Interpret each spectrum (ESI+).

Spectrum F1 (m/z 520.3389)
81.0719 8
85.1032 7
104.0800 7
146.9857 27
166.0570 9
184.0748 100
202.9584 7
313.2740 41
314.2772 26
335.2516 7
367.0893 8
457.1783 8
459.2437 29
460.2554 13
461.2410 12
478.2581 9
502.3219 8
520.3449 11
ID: A weak lead: LPC 18:2, C26H50NO7P, [M+H]+. Confidence 0.58. tR 395 s.
Peaks:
- 520.3449: C26H51NO7P+ precursor
- 313.2740: C19H37O3+
- 184.0748: C5H15NO4P+
- 146.9857: C4H4O4P+

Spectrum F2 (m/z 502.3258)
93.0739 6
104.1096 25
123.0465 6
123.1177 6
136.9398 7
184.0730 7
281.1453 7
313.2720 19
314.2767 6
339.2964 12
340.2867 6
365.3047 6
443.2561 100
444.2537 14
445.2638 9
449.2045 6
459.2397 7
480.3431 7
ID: A weak lead: LPC O-16:1, C24H50NO6P, [M+Na]+. Confidence 0.58. tR 415 s.
Peaks:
- 443.2561: C21H41NaO6P+ (C3H9N lost)
- 340.2867: C20H38NO3+
- 123.1177: C9H15+

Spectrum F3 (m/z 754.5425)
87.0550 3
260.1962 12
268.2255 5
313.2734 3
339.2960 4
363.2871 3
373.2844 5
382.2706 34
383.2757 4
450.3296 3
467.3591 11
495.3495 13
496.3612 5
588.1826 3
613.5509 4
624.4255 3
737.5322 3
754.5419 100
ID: Low-mass fragments fit 87.0550 C3H7N2O+. tR 394 s.

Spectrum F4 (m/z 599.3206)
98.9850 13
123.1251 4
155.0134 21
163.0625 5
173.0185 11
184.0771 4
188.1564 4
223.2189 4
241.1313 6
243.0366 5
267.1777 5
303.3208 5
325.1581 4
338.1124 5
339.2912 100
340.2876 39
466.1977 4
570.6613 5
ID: A weak lead: LPI 18:1, C27H51O12P, [M+H]+. Confidence 0.58. tR 405 s.
Peaks:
- 339.2912: C21H39O3+
- 325.1581: C17H26O4P+
- 98.9850: H4O4P+

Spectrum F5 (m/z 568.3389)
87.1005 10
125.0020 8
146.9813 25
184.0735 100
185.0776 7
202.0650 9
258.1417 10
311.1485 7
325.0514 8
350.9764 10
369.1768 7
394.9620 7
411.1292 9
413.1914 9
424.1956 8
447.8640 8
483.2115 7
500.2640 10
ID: A weak lead: LPC 22:6, C30H50NO7P, [M+H]+. Confidence 0.56. tR 387 s.
Peaks:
- 202.0650: C15H8N+
- 184.0735: C5H15NO4P+

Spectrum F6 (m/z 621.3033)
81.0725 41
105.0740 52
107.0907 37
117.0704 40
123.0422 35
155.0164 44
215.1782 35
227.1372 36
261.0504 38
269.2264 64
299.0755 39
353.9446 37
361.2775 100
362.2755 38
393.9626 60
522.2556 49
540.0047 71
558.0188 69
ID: Tentative composition C29H50O12P+. This scan alone may not settle the call. tR 382 s.

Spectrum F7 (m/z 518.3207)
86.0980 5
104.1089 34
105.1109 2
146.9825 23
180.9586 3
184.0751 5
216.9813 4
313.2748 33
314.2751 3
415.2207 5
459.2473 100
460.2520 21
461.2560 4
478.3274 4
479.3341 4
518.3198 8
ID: Ion formula C24H50NNaO7P+; adduct and structure open. This scan alone may not settle the call. tR 403 s.

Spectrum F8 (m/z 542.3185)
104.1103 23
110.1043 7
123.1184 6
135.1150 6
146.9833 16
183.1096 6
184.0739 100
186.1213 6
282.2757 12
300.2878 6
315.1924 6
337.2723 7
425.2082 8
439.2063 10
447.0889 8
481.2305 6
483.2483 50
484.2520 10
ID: Tentative composition C26H50NNaO7P+. This scan alone may not settle the call. Confidence 0.78. tR 390 s.
Peaks:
- 483.2483: C23H41NaO7P+ (C3H9N lost)
- 425.2082: C20H35NaO6P+
- 337.2723: C19H38NaO3+
- 146.9833: C2H5NaO4P+
- 123.1184: C9H15+

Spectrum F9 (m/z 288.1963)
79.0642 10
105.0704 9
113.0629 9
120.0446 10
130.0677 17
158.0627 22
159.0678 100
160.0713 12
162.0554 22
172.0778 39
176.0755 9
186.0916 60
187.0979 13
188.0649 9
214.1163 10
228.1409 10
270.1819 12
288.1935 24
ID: Tentative composition C18H26NO2+. Class: Quinolines and derivatives. This scan alone may not settle the call. Confidence 0.89. tR 372 s.
Peaks:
- 186.0916: C12H12NO+
- 162.0554: C9H8NO2+
- 159.0678: C10H9NO+•
- 120.0446: C7H6NO+
- 105.0704: C8H9+

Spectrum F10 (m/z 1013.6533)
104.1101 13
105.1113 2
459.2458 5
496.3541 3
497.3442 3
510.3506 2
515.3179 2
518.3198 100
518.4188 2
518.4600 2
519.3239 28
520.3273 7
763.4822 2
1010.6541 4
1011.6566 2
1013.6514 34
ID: Ion formula C48H100N2NaO14P2+; adduct and structure open. tR 404 s.

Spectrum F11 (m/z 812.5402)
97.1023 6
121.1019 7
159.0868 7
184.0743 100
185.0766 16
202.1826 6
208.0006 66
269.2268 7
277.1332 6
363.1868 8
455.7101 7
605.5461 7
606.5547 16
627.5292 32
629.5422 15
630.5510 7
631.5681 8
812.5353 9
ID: Probably PS 38:4, C44H78NO10P, as [M+H]+. Confidence 0.74. tR 387 s.
Peaks:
- 631.5681: C41H75O4+
- 630.5510: C40H72NO4+
- 269.2268: C20H29+
- 208.0006: C5H7NO6P+
- 184.0743: C5H15NO4P+
- 121.1019: C9H13+
- 97.1023: C7H13+

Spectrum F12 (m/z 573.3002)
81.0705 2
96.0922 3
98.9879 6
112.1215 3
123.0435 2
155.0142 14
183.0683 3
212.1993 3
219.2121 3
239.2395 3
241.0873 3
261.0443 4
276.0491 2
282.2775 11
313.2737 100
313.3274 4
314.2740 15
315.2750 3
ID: A weak lead: LPI 16:0, C25H49O12P, [M+H]+. This scan alone may not settle the call. Confidence 0.68. tR 392 s.
Peaks:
- 313.2737: C19H37O3+

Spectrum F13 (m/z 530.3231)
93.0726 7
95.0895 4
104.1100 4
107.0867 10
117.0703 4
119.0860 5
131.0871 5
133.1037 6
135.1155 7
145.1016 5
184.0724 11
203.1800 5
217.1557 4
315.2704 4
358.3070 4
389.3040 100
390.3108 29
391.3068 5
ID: Ion formula C27H49NO7P+; adduct and structure open. This scan alone may not settle the call. tR 412 s.

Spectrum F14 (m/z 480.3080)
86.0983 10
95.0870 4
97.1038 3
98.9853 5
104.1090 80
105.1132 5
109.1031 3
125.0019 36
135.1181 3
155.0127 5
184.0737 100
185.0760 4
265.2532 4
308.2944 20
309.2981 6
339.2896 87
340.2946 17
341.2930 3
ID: Ion formula C23H47NO7P+; adduct and structure open. Class: Glycerophospholipids. This scan alone may not settle the call. Confidence 0.97. tR 410 s.
Peaks:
- 339.2896: C21H39O3+
- 265.2532: C18H33O+
- 184.0737: C5H15NO4P+
- 98.9853: H4O4P+

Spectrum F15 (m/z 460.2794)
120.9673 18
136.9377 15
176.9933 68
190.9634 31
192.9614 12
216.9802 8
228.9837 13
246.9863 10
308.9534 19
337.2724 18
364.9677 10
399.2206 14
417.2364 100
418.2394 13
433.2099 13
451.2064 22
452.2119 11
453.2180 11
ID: Tentative composition C21H44NNaO6P+. tR 412 s.

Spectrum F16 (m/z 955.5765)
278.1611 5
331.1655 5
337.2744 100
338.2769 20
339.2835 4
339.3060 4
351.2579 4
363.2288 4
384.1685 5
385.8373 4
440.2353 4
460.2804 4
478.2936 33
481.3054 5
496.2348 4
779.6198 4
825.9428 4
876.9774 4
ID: A weak lead: LPE 18:2, C23H44NO7P, [2M+H]+. Another ion of the same compound would help confirm this. Confidence 0.66. tR 383 s.
Peaks:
- 384.1685: C18H26NO8+
- 363.2288: C20H31N2O4+
- 337.2744: C21H37O3+
- 278.1611: C12H24NO6+

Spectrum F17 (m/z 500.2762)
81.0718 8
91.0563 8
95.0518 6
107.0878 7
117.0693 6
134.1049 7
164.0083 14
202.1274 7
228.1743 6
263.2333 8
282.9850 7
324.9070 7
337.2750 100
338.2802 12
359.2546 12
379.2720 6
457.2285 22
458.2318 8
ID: A weak lead: LPE 18:2, C23H44NO7P, [M+Na]+. Another ion of the same compound would help confirm this. Confidence 0.65. tR 382 s.
Peaks:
- 228.1743: C14H23NNa+
- 164.0083: C2H8NNaO4P+

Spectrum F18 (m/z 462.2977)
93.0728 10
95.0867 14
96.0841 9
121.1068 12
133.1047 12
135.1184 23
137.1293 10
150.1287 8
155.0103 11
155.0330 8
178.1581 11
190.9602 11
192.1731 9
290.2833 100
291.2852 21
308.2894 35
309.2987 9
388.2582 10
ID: Tentative composition C23H45NO6P+. This scan alone may not settle the call. tR 398 s.

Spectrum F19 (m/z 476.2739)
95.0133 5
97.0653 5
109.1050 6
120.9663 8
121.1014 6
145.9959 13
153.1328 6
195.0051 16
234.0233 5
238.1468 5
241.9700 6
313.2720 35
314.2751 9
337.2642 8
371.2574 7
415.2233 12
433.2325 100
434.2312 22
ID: Probably LPE 16:0, C21H44NO7P, as [M+Na]+. Confidence 0.74. tR 401 s.
Peaks:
- 434.2312: C18H38NNaO7P+ (C3H6 lost)
- 433.2325: C19H39NaO7P+ (C2H5N lost)
- 415.2233: C19H37NaO6P+ (C2H7NO lost)
- 371.2574: C17H40O6P+
- 121.1014: C9H13+
- 97.0653: C6H9O+
- 95.0133: C5H3O2+

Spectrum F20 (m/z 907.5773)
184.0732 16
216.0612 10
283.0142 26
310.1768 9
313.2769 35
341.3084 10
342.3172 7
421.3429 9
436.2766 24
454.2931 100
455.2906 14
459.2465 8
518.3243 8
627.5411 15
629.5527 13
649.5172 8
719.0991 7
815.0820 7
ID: Tentative composition C42H89N2O14P2+. Confidence 0.63. tR 401 s.
Peaks:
- 649.5172: C36H74O7P+
- 421.3429: C25H45N2O3+
- 342.3172: C24H40N+
- 184.0732: C5H15NO4P+

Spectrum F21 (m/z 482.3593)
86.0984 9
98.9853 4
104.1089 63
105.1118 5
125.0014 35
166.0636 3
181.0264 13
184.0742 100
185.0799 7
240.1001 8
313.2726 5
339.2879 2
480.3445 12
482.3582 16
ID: Tentative composition C24H53NO6P+. Class: Glycerophospholipids. Another ion of the same compound would help confirm this. Confidence 0.88. tR 413 s.
Peaks:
- 482.3582: C24H53NO6P+ precursor
- 240.1001: C8H19NO5P+
- 184.0742: C5H15NO4P+
- 181.0264: C5H10O5P+
- 125.0014: C2H6O4P+
- 98.9853: H4O4P+

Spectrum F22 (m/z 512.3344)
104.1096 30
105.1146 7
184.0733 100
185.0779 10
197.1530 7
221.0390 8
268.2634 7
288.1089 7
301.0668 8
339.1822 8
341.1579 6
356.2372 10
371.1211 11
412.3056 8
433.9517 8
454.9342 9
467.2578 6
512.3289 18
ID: Ion C24H51NO8P+, likely [M+H]+ of C24H50NO8P; structure open. Confidence 0.84. tR 373 s.
Peaks:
- 412.3056: C23H42NO5+
- 268.2634: C17H34NO+
- 184.0733: C5H15NO4P+

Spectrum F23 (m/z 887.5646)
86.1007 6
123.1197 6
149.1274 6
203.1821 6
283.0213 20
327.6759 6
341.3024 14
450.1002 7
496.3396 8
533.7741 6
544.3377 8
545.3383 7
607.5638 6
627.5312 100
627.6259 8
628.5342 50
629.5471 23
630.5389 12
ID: Probably PI 38:4, C47H83O13P, as [M+H]+. Confidence 0.74. tR 407 s.
Peaks:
- 283.0213: C8H12O9P+

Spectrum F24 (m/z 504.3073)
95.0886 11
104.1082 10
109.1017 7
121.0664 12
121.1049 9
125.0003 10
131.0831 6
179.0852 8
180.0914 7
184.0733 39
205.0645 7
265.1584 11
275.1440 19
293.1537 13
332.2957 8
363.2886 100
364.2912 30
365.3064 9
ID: Ion formula C25H47NO7P+; adduct and structure open. tR 396 s.

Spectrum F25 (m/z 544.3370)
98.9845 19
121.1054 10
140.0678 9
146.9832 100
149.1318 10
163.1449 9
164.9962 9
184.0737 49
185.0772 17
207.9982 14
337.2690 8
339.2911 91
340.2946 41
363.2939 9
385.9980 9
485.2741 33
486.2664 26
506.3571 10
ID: A weak lead: LPC 18:1, C26H52NO7P, [M+Na]+. Confidence 0.60. tR 406 s.
Peaks:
- 339.2911: C21H39O3+
- 207.9982: C3H8NNaO6P+
- 146.9832: C2H5NaO4P+

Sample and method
Organism or sample type: Homo sapiens
Mass spectrometer: maXis
Study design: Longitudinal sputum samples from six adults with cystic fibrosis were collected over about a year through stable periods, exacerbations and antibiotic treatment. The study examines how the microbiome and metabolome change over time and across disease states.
Extract: ethyl acetate and methanol
Clinical group: cystic fibrosis
Material: sputum
Method: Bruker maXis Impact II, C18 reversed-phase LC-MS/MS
Title: Longitudinal CF Sputum Samples
